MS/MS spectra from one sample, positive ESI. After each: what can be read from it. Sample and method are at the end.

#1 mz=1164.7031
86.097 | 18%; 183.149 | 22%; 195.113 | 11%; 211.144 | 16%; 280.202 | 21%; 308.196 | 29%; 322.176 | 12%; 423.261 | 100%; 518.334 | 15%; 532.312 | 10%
By mass alone: 86.097 C5H12N+. Commonly read as 86.097 (leucine or isoleucine immonium), though other structures fit. Observed at 3.8 min.

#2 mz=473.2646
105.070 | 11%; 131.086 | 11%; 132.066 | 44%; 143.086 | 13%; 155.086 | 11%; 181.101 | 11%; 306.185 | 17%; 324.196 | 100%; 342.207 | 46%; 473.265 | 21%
Ion C26H37N2O6+, likely [M+H]+ of C26H36N2O6; structure open. Likely class: Organooxygen compounds. Confidence 0.81. Observed at 3.3 min.
Possible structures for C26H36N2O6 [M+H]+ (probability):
  Macrotermycin A, CC1C=CC=CC=CC=CC=CC(OC2OCC(O)C(O)C2N)C(C)(O)C=CC=CC(=O)NC1 (10%)
  Macrotermycin B, CC1C=CC=CC2C=CC3C=CC(OC4OCC(O)C(O)C4N)C4(C)OC(CC(=O)NC1)C2C34 (8%)
  other (82%)

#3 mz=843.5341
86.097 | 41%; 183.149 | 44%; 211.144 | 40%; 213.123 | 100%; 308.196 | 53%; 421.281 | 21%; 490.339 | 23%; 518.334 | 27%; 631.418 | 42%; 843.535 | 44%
Tentative composition C43H71N8O9+. Confidence 0.51. Observed at 3.2 min.

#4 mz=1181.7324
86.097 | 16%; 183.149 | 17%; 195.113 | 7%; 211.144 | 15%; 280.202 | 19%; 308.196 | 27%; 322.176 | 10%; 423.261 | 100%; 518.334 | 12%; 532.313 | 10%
By mass alone: 86.097 C5H12N+. Commonly read as 86.097 (leucine or isoleucine immonium), though other structures fit. Observed at 3.8 min.

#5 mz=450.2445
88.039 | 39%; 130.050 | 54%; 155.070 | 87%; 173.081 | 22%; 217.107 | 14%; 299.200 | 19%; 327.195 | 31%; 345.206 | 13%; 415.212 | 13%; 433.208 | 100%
By mass alone: 130.050 C5H8NO3+, 88.039 C3H6NO2+. Observed at 3.8 min.

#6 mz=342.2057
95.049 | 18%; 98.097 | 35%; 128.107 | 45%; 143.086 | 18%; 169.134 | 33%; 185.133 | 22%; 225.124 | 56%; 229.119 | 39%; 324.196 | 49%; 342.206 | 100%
Precursor loses H2O to 324.196. Tentative composition C21H28NO3+. This scan alone may not settle the call. Confidence 0.74. Observed at 3.1 min.

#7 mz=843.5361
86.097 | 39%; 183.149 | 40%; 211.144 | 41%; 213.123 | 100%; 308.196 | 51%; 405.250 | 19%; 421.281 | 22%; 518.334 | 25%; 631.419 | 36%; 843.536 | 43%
Tentative composition C43H71N8O9+. Confidence 0.51. Observed at 3.4 min.

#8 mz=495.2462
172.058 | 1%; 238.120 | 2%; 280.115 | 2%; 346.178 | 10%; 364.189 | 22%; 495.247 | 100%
Ion C26H36N2NaO6+, likely [M+Na]+ of C26H36N2O6; structure open. Confidence 0.72. Observed at 3.3 min.
Possible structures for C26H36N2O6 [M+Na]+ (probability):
  Macrotermycin A, CC1C=CC=CC=CC=CC=CC(OC2OCC(O)C(O)C2N)C(C)(O)C=CC=CC(=O)NC1 (37%)
  other (63%)

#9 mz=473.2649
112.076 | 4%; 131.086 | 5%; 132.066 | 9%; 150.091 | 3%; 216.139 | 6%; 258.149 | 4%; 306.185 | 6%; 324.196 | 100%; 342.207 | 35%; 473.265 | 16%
Tentatively Macrotermycin A, CC1C=CC=CC=CC=CC=CC(OC2OCC(O)C(O)C2N)C(C)(O)C=CC=CC(=O)NC1 or a related isomer (C26H36N2O6, [M+H]+). Likely class: Organooxygen compounds. Confidence 0.50. Observed at 3.7 min.
Possible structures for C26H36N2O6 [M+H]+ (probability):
  Macrotermycin A, CC1C=CC=CC=CC=CC=CC(OC2OCC(O)C(O)C2N)C(C)(O)C=CC=CC(=O)NC1 (10%)
  Macrotermycin B, CC1C=CC=CC2C=CC3C=CC(OC4OCC(O)C(O)C4N)C4(C)OC(CC(=O)NC1)C2C34 (8%)
  other (82%)

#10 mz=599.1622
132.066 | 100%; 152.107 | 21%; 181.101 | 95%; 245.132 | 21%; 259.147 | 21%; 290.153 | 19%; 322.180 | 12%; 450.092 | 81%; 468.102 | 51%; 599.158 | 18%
By mass alone: 132.066 C5H10NO3+. Observed at 3.8 min.

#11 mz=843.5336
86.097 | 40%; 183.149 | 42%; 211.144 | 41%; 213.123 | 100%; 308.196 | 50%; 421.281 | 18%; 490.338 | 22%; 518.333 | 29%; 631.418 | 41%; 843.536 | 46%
Tentative composition C43H71N8O9+. Confidence 0.51. Observed at 3.4 min.

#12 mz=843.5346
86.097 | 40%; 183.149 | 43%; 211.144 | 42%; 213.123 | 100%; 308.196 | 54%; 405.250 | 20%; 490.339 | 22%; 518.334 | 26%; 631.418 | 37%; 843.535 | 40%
Tentative composition C43H71N8O9+. Confidence 0.51. Observed at 3.3 min.

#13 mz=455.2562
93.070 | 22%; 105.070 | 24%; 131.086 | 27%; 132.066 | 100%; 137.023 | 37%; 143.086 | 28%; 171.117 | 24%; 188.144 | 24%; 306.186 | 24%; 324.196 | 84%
Tentative composition C26H35N2O5+. This ion alone may not settle the call. Confidence 0.85. Observed at 3.4 min.

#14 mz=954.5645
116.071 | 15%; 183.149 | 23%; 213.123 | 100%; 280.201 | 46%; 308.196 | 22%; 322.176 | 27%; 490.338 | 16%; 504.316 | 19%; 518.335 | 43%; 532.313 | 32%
By mass alone: 116.071 C5H10NO2+. Observed at 3.4 min.

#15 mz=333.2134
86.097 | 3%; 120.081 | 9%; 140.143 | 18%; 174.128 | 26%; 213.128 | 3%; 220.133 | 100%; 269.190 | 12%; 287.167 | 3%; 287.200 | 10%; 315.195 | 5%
By mass alone: 140.143 C9H18N+, 120.081 C8H10N+. Formula candidates: C14H29N4O5+ 0.10. Observed at 3.8 min.

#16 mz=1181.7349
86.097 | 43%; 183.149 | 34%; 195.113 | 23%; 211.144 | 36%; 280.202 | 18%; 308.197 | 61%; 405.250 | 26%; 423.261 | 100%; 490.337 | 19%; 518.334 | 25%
By mass alone: 86.097 C5H12N+. Commonly read as 86.097 (leucine or isoleucine immonium), though other structures fit. Observed at 3.5 min.

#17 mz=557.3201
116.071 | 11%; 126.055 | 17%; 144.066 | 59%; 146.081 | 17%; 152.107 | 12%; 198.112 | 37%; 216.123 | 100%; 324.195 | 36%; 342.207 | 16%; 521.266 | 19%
By mass alone: 146.081 C6H12NO3+, 144.066 C6H10NO3+, 116.071 C5H10NO2+. Observed at 3.6 min.

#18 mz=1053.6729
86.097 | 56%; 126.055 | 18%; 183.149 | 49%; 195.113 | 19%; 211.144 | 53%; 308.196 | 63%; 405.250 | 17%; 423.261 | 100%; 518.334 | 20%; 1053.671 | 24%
By mass alone: 86.097 C5H12N+. Commonly read as 86.097 (leucine or isoleucine immonium), though other structures fit. Observed at 3.7 min.

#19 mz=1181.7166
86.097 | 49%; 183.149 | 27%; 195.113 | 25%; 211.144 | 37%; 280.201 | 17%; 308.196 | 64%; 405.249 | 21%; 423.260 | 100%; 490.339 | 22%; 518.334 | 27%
By mass alone: 86.097 C5H12N+. Commonly read as 86.097 (leucine or isoleucine immonium), though other structures fit. Observed at 3.5 min.

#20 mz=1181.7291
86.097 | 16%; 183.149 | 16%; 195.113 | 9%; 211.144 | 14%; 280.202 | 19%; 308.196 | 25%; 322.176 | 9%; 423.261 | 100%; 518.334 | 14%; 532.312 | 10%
By mass alone: 86.097 C5H12N+. Commonly read as 86.097 (leucine or isoleucine immonium), though other structures fit. Observed at 3.8 min.

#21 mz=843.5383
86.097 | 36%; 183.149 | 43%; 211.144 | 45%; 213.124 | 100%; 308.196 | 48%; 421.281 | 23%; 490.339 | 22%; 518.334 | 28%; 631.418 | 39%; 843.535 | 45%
Tentative composition C43H71N8O9+. Confidence 0.51. Observed at 3.4 min.

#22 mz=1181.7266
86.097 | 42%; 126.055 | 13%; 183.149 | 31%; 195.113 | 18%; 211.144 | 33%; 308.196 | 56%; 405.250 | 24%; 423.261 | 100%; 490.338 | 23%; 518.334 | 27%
By mass alone: 126.055 C6H8NO2+, 86.097 C5H12N+. Commonly read as 86.097 (leucine or isoleucine immonium), though other structures fit. Observed at 3.5 min.

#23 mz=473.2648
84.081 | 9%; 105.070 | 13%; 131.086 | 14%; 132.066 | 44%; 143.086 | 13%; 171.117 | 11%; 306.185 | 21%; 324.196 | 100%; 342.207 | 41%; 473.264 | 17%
Ion C26H37N2O6+, likely [M+H]+ of C26H36N2O6; structure open. Likely class: Organooxygen compounds. Confidence 0.75. Observed at 3.5 min.
Possible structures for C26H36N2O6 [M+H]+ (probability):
  Macrotermycin A, CC1C=CC=CC=CC=CC=CC(OC2OCC(O)C(O)C2N)C(C)(O)C=CC=CC(=O)NC1 (10%)
  Macrotermycin B, CC1C=CC=CC2C=CC3C=CC(OC4OCC(O)C(O)C4N)C4(C)OC(CC(=O)NC1)C2C34 (8%)
  other (82%)

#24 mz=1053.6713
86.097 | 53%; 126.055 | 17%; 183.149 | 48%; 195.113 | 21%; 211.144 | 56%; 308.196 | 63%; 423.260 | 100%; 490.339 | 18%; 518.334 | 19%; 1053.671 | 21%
By mass alone: 86.097 C5H12N+. Commonly read as 86.097 (leucine or isoleucine immonium), though other structures fit. Observed at 3.6 min.

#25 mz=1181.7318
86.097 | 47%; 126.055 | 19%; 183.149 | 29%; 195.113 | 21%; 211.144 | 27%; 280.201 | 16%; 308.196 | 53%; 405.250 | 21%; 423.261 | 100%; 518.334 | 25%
By mass alone: 86.097 C5H12N+. Commonly read as 86.097 (leucine or isoleucine immonium), though other structures fit. Observed at 3.6 min.

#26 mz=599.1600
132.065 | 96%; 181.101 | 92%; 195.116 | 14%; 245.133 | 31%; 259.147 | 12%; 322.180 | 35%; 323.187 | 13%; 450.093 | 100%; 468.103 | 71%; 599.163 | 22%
By mass alone: 132.065 C5H10NO3+. Observed at 3.8 min.

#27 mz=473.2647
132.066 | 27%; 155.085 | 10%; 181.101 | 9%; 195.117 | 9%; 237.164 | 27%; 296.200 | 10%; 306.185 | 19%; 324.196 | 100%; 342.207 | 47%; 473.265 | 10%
Ion C26H37N2O6+, likely [M+H]+ of C26H36N2O6; structure open. Confidence 0.75. Observed at 3.4 min.
Possible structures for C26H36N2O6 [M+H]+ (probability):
  Macrotermycin A, CC1C=CC=CC=CC=CC=CC(OC2OCC(O)C(O)C2N)C(C)(O)C=CC=CC(=O)NC1 (10%)
  Macrotermycin B, CC1C=CC=CC2C=CC3C=CC(OC4OCC(O)C(O)C4N)C4(C)OC(CC(=O)NC1)C2C34 (8%)
  other (82%)

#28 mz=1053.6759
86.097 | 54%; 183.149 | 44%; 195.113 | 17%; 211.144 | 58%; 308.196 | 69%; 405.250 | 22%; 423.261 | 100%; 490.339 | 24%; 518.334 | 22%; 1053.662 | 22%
By mass alone: 86.097 C5H12N+. Commonly read as 86.097 (leucine or isoleucine immonium), though other structures fit. Observed at 3.8 min.

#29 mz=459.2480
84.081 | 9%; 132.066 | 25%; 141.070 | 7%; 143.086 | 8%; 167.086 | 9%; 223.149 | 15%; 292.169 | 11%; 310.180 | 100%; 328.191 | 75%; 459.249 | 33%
Tentative composition C25H35N2O6+. Confidence 0.79. Observed at 3.2 min.

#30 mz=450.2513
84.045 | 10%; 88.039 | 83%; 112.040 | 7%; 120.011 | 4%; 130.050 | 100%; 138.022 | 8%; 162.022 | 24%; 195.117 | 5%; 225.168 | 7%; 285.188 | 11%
Tentative composition C24H36NO7+. This scan alone may not settle the call. Confidence 0.85. Observed at 3.8 min.

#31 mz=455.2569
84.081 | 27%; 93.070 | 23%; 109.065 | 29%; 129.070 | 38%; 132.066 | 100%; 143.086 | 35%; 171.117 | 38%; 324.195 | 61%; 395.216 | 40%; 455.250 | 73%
By mass alone: 171.117 C13H15+, 143.086 C11H11+, 132.066 C5H10NO3+, 129.070 C10H9+, 84.081 C5H10N+. Commonly read as 84.081 (lysine or pipecolate immonium), though other structures fit. Observed at 3.1 min.

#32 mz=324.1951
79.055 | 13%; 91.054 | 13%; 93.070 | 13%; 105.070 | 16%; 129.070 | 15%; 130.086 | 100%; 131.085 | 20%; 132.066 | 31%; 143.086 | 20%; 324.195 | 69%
Tentative composition C21H26NO2+. Possibly formed in the source. Confidence 0.77. Observed at 3.3 min.

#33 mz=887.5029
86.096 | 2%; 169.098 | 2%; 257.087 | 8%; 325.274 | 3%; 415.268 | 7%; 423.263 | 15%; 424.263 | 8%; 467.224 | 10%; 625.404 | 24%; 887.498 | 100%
By mass alone: 86.096 C5H12N+. Observed at 3.1 min.

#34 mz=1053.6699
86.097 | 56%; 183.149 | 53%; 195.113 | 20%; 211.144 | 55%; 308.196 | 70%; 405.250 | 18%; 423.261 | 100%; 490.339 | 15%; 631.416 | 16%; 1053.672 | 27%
By mass alone: 86.097 C5H12N+. Commonly read as 86.097 (leucine or isoleucine immonium), though other structures fit. Observed at 3.7 min.

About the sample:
Source: Amycolatopsis
Mass spectrometer: Q-Exactive
Preparation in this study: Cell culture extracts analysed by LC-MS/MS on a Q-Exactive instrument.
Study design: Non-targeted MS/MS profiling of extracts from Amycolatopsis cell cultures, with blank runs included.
Run details: material: cell culture extract; method: Q-Exactive LC-MS/MS
Title: Amycolatopsis Extracts
